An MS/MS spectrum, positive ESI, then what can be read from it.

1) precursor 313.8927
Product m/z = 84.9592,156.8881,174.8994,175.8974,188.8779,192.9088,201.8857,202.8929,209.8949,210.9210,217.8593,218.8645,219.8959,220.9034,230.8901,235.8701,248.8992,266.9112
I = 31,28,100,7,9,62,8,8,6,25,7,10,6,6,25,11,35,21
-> Reads as inorganic or metal-containing ion. Confidence 0.80. Observed at 12.3 min.

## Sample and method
Mass spectrometer: impact
Study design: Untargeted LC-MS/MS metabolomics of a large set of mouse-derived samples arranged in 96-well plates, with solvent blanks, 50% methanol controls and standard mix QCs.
Sample: run type: pooled QC; method: C18 RP-UHPLC, Bruker Maxis Impact, positive mode LC-MS/MS
